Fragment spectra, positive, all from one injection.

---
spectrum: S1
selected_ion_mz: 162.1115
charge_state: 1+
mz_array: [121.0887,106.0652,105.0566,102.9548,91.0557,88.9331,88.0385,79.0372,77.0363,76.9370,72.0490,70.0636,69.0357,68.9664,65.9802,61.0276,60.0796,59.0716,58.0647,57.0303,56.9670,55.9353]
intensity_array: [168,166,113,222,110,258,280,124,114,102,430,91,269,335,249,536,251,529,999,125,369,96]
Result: Ion formula C7H16NO3+; adduct and structure open. Observed at 181 s.

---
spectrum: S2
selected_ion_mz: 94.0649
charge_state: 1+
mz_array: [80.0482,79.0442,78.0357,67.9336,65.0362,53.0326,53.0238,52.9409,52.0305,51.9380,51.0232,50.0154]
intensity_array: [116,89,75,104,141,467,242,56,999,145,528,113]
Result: Ion formula probably C6H8N+. Possibly formed in the source. Observed at 156 s.
Peak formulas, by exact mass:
m/z 51.0232 C4H3+ loss of C2H5N
m/z 80.0482 C5H6N+ loss of CH2

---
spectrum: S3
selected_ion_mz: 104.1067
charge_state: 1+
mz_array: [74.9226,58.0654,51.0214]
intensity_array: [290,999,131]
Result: Ion formula C5H14NO+; adduct and structure open. Observed at 204 s.
Peak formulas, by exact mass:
m/z 58.0654 C3H8N+ loss of C2H6O

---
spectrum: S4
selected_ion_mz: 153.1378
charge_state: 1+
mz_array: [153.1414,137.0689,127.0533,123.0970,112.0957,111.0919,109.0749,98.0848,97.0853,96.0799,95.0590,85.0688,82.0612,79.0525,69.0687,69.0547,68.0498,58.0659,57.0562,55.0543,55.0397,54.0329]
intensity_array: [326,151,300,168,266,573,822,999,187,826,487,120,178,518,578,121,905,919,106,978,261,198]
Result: Ion formula C9H17N2+; adduct and structure open. A better scan would help confirm this. Observed at 226 s.
Peak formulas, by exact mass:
m/z 54.0329 C3H4N+ loss of C6H13N
m/z 55.0543 C4H7+ loss of C5H10N2
m/z 58.0659 C3H8N+ loss of C6H9N
m/z 68.0498 C4H6N+ loss of C5H11N
m/z 69.0687 C5H9+ loss of C4H8N2
m/z 95.0590 C5H7N2+ loss of C4H10
m/z 96.0799 C6H10N+ loss of C3H7N
m/z 109.0749 C6H9N2+ loss of C3H8
m/z 111.0919 C6H11N2+ loss of C3H6

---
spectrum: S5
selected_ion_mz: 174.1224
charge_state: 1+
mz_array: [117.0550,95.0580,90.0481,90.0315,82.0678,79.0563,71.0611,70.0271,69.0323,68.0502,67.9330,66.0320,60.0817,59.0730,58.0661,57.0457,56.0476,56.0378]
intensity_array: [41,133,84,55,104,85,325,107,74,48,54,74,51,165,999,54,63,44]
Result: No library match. Formula candidates: C7H16N3O2+ (50% of fragment height). Fragments with one fitting formula: 60.0817 C3H10N+. Observed at 134 s.

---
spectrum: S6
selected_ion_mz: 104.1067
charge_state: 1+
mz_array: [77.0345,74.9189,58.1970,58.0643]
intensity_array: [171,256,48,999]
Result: Ion formula C5H14NO+; adduct and structure open. Observed at 239 s.
Peak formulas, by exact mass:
m/z 58.0643 C3H8N+ loss of C2H6O

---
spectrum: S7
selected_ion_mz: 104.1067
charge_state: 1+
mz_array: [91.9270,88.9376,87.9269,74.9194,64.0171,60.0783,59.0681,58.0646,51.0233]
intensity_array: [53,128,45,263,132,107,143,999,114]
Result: Ion formula C5H14NO+; adduct and structure open. A better scan would help confirm this. Observed at 262 s.
Peak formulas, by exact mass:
m/z 58.0646 C3H8N+ loss of C2H6O

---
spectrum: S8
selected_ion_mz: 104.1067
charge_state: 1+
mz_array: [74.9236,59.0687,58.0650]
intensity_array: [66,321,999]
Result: Ion formula C5H14NO+; adduct and structure open. Observed at 255 s.
Peak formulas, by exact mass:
m/z 58.0650 C3H8N+ loss of C2H6O

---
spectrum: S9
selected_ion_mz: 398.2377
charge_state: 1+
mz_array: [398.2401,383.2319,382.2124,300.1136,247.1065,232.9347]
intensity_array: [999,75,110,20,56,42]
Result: Ion formula probably C21H33N3NaO3+. Another ion of the same compound would help confirm this. Observed at 164 s.
Peak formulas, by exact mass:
m/z 382.2124 C20H29N3NaO3+ loss of CH4
m/z 398.2401 precursor

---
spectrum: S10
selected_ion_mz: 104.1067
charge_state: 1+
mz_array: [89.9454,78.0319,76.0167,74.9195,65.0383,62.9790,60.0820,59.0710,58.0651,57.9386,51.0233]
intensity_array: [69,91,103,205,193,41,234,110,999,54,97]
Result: Likely Choline, C[N+](C)(C)CCO (C5H14NO, [M]+). A better scan would help confirm this. Observed at 146 s.
Possible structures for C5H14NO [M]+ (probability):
0.80 Choline, C[N+](C)(C)CCO
0.20 none of these
Peak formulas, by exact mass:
m/z 58.0651 C3H8N+ dimethyliminium
m/z 60.0820 C3H10N+ protonated trimethylamine

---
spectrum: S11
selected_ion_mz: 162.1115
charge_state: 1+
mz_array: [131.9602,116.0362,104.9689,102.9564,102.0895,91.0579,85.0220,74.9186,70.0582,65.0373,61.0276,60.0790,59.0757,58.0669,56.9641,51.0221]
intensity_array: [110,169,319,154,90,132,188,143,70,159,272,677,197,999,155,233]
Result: Ion formula probably C7H16NO3+. Much of the strong signal is not assigned to this ion. Observed at 233 s.

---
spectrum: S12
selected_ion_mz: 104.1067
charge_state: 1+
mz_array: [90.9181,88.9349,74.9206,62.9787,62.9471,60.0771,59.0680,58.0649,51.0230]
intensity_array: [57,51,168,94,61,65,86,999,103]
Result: Ion formula C5H14NO+; adduct and structure open. A better scan would help confirm this. Observed at 205 s.
Peak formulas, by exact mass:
m/z 58.0649 C3H8N+ loss of C2H6O

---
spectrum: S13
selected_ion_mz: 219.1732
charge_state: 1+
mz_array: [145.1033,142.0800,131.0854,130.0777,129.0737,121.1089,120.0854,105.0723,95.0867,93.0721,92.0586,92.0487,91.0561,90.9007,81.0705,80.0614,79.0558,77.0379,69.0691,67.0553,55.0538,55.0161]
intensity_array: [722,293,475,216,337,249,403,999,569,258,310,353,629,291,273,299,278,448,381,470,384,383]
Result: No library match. No confident formula. Fragments with one fitting formula: 131.0854 C10H11+, 95.0867 C7H11+, 81.0705 C6H9+, 69.0691 C5H9+, 67.0553 C5H7+, 55.0538 C4H7+. Observed at 165 s.

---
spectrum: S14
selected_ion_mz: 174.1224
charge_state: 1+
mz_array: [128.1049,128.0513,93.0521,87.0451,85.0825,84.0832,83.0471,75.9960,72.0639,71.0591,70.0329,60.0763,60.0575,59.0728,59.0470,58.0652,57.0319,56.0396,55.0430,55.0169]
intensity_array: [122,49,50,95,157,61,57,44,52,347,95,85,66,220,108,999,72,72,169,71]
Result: Ion formula probably C7H16N3O2+. Observed at 224 s.
Peak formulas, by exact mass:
m/z 55.0169 C3H3O+
m/z 58.0652 C3H8N+
m/z 71.0591 C3H7N2+
m/z 87.0451 C4H7O2+ loss of C3H9N3

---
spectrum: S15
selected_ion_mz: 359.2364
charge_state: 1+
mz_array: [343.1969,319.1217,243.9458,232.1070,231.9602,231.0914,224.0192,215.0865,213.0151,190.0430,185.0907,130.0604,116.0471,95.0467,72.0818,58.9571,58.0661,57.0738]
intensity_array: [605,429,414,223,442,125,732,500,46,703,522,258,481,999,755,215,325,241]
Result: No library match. No confident formula. Fragments with one fitting formula: 72.0818 C4H10N+, 58.0661 C3H8N+. Observed at 176 s.

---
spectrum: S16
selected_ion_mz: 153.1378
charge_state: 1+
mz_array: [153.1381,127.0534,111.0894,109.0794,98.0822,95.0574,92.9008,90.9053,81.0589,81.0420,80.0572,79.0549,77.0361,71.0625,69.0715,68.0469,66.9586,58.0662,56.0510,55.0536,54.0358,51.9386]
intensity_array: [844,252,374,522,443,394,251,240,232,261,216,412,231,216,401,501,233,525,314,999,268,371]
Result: Ion formula probably C9H17N2+. Much of the strong signal is not assigned to this ion. Observed at 141 s.

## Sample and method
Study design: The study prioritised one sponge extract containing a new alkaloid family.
Run details: method: UPLC-QTOF MS/MS, Agilent 6545; run type: standard
Data set: Marine Specimens Lab
